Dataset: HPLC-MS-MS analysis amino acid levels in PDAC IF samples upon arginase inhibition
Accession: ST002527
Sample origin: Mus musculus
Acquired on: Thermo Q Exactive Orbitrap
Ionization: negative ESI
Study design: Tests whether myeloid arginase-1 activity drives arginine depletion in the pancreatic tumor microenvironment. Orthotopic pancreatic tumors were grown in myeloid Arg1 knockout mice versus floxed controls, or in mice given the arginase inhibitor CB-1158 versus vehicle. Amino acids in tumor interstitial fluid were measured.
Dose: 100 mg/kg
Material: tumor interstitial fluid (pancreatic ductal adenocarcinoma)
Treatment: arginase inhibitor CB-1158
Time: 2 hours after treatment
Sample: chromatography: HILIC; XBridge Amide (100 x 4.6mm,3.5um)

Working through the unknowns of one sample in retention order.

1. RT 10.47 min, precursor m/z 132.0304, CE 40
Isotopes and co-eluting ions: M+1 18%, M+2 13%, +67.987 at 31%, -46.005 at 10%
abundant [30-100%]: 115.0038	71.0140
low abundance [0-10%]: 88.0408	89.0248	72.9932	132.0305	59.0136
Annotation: Losses from the precursor: NH3 to 115.0038. By mass alone: 115.0038 C4H3O4-, 89.0248 C3H5O3-, 88.0408 C3H6NO2-, 72.9932 C2HO3-, 71.0140 C3H3O2-.

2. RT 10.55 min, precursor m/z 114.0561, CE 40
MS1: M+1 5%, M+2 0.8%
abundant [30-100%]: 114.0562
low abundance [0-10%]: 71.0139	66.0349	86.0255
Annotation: Likely Proline, O=C(O)C1CCCN1 (C5H9NO2, [M-H]-). Likely class: Carboxylic acids and derivatives.
Fragment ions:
  m/z 114.0562 C5H8NO2- (precursor)
  m/z 86.0255 C3H4NO2-
  m/z 71.0139 C3H3O2-
  m/z 66.0349 C4H4N-
Possible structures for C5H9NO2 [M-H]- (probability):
  Proline, O=C(O)C1CCCN1: 0.75
  4-methylazetidine-2-carboxylic acid, CC1CC(C(=O)O)N1: 0.04
  1-methylazetidine-2-carboxylic acid, CN1CCC1C(=O)O: 0.04
  none of these: 0.17

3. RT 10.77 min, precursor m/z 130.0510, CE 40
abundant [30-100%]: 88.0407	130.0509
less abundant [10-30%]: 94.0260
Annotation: The ion is C5H8NO3-. Likely class: Carboxylic acids and derivatives. This scan alone may not settle the call. The spectrum may be mixed.
Fragment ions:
  m/z 130.0509 C5H8NO3- (precursor)
  m/z 88.0407 C3H6NO2-

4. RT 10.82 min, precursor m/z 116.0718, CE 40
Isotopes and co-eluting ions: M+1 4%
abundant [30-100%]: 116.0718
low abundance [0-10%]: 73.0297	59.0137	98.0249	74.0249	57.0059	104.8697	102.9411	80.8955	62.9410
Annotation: The ion is C5H10NO2-. Likely class: Carboxylic acids and derivatives. This scan alone may not settle the call.
Fragment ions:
  m/z 116.0718 C5H10NO2- (precursor)
  m/z 74.0249 C2H4NO2-
  m/z 73.0297 C3H5O2-
  m/z 59.0137 C2H3O2-

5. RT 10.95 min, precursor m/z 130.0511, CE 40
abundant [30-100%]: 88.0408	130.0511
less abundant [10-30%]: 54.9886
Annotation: The ion is C5H8NO3-. Likely class: Carboxylic acids and derivatives. This scan alone may not settle the call. The spectrum may be mixed.
Fragment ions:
  m/z 130.0511 C5H8NO3- (precursor)
  m/z 88.0408 C3H6NO2-

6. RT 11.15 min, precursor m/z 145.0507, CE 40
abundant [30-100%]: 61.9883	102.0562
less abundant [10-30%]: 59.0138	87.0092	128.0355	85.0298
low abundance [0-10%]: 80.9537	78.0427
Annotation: By mass alone: 87.0092 C3H3O3-, 85.0298 C4H5O2-, 59.0138 C2H3O2-. The spectrum may be mixed.

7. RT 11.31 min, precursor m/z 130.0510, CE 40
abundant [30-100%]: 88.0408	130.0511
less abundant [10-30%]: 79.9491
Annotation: The ion is C5H8NO3-. Likely class: Carboxylic acids and derivatives. This scan alone may not settle the call. The spectrum may be mixed.
Fragment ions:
  m/z 130.0511 C5H8NO3- (precursor)
  m/z 88.0408 C3H6NO2-

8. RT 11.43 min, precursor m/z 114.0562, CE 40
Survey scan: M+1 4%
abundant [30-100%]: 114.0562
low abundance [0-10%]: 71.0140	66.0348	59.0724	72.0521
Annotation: Best ion formula, uncertain: C5H8NO2-.
Fragment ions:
  m/z 114.0562 C5H8NO2- (precursor)
  m/z 71.0140 C3H3O2-
  m/z 66.0348 C4H4N-

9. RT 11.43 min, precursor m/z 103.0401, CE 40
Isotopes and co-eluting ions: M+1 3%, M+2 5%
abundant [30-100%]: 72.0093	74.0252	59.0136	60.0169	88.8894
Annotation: Likely formula C4H8O3 ([M-H]-, ion C4H7O3-). Some main peaks are unassigned, so the spectrum may be mixed.

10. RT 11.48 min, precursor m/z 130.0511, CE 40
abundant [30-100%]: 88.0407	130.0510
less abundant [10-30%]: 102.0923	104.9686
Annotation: Best ion formula, uncertain: C5H8NO3-. The spectrum may be mixed.
Fragment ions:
  m/z 130.0510 C5H8NO3- (precursor)
  m/z 88.0407 C3H6NO2-

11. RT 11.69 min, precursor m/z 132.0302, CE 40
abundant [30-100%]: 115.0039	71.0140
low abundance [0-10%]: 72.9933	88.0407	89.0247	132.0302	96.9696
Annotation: Likely Aspartic acid, NC(CC(=O)O)C(=O)O (C4H7NO4, [M-H]-). Likely class: Carboxylic acids and derivatives. This scan alone may not settle the call. The spectrum may be mixed.
Fragment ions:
  m/z 132.0302 C4H6NO4- (precursor)
  m/z 115.0039 C4H3O4-
  m/z 89.0247 C3H5O3-
  m/z 88.0407 C3H6NO2-
  m/z 72.9933 C2HO3-
  m/z 71.0140 C3H3O2-
Possible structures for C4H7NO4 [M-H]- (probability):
  Aspartic acid, NC(CC(=O)O)C(=O)O: 0.88
  none of these: 0.12

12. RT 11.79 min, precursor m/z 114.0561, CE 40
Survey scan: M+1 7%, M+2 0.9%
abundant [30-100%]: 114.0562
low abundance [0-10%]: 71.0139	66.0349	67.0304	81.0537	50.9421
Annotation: Likely formula C5H9NO2 ([M-H]-, ion C5H8NO2-). This scan alone may not settle the call.
Fragment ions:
  m/z 114.0562 C5H8NO2- (precursor)
  m/z 71.0139 C3H3O2-
  m/z 66.0349 C4H4N-
Possible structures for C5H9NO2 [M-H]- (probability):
  Proline, O=C(O)C1CCCN1: 0.25
  4-methylazetidine-2-carboxylic acid, CC1CC(C(=O)O)N1: 0.10
  3-aminocyclobutane-1-carboxylic acid, NC1CC(C(=O)O)C1: 0.07
  1-methylazetidine-2-carboxylic acid, CN1CCC1C(=O)O: 0.04
  2-(ethenylamino)propanoic acid, C=CNC(C)C(=O)O: 0.04
  none of these: 0.50

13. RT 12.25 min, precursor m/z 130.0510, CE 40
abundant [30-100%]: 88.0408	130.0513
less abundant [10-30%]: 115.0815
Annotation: The ion is C5H8NO3-. Likely class: Carboxylic acids and derivatives. This scan alone may not settle the call. The spectrum may be mixed.
Fragment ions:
  m/z 130.0513 C5H8NO3- (precursor)
  m/z 88.0408 C3H6NO2-

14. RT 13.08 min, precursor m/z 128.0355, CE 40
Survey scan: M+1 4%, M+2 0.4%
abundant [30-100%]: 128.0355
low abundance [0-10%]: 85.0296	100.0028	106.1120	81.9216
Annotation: Best ion formula, uncertain: C5H6NO3-.

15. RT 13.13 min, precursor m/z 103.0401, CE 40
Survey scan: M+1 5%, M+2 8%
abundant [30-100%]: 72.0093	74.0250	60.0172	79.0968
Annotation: Best ion formula, uncertain: C4H7O3-. Some main peaks are unassigned, so the spectrum may be mixed.

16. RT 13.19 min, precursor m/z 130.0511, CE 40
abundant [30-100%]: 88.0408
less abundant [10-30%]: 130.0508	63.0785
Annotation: The ion is C5H8NO3-. This scan alone may not settle the call. The spectrum may be mixed.
Fragment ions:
  m/z 130.0508 C5H8NO3- (precursor)
  m/z 88.0408 C3H6NO2-

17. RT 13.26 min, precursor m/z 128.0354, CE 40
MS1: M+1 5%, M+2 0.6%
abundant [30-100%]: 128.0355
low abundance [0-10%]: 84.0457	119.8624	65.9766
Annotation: The ion is C5H6NO3-. This scan alone may not settle the call.

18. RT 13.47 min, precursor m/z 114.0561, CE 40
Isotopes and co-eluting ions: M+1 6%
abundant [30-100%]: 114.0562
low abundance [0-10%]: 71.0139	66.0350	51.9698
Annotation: Best ion formula, uncertain: C5H8NO2-.
Fragment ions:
  m/z 114.0562 C5H8NO2- (precursor)
  m/z 71.0139 C3H3O2-
  m/z 66.0350 C4H4N-

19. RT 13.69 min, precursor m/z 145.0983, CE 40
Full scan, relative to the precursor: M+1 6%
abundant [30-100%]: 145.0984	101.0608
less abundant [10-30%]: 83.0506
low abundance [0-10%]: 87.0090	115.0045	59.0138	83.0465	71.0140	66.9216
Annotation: Likely formula C6H14N2O2 ([M-H]-, ion C6H13N2O2-). This scan alone may not settle the call.
Fragment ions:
  m/z 145.0984 C6H13N2O2- (precursor)
  m/z 101.0608 C5H9O2-
  m/z 83.0506 C5H7O-
  m/z 71.0140 C3H3O2-
  m/z 59.0138 C2H3O2-

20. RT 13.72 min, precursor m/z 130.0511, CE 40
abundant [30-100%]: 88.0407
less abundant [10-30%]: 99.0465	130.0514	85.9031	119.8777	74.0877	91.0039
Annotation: Best ion formula, uncertain: C5H8NO3-. The spectrum may be mixed.
Fragment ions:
  m/z 130.0514 C5H8NO3- (precursor)
  m/z 88.0407 C3H6NO2-

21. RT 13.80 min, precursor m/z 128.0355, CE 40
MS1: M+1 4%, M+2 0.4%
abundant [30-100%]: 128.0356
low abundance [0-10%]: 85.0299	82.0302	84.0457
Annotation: The ion is C5H6NO3-. This scan alone may not settle the call.
Fragment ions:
  m/z 128.0356 C5H6NO3- (precursor)
  m/z 85.0299 C4H5O2-
  m/z 84.0457 C4H6NO-
  m/z 82.0302 C4H4NO-

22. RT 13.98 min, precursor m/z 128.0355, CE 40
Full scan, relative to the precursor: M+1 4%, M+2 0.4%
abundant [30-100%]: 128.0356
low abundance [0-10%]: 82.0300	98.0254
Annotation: The ion is C5H6NO3-. Likely class: Carboxylic acids and derivatives. This scan alone may not settle the call.
Fragment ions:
  m/z 128.0356 C5H6NO3- (precursor)
  m/z 98.0254 C4H4NO2-
  m/z 82.0300 C4H4NO-

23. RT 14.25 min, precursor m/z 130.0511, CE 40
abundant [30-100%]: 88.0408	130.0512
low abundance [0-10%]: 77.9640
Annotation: Best ion formula, uncertain: C5H8NO3-. The spectrum may be mixed.
Fragment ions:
  m/z 130.0512 C5H8NO3- (precursor)
  m/z 88.0408 C3H6NO2-

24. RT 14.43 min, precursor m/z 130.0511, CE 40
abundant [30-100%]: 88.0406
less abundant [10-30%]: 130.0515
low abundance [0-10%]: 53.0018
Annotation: The ion is C5H8NO3-. Likely class: Carboxylic acids and derivatives. This scan alone may not settle the call. The spectrum may be mixed.
Fragment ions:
  m/z 130.0515 C5H8NO3- (precursor)
  m/z 88.0406 C3H6NO2-

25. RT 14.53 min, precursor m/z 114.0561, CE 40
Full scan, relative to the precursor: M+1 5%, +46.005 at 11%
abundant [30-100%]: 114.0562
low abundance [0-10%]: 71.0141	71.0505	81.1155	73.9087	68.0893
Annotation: Best ion formula, uncertain: C5H8NO2-.
Fragment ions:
  m/z 114.0562 C5H8NO2- (precursor)
  m/z 71.0505 C4H7O-
  m/z 71.0141 C3H3O2-

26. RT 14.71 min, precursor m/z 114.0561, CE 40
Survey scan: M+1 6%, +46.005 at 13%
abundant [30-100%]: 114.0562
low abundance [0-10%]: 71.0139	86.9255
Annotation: Likely formula C5H9NO2 ([M-H]-, ion C5H8NO2-). Likely class: Carboxylic acids and derivatives. This scan alone may not settle the call.
Fragment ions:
  m/z 114.0562 C5H8NO2- (precursor)
  m/z 71.0139 C3H3O2-
Possible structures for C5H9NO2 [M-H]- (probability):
  4-methylazetidine-2-carboxylic acid, CC1CC(C(=O)O)N1: 0.08
  Allylglycine, C=CCC(N)C(=O)O: 0.03
  none of these: 0.89
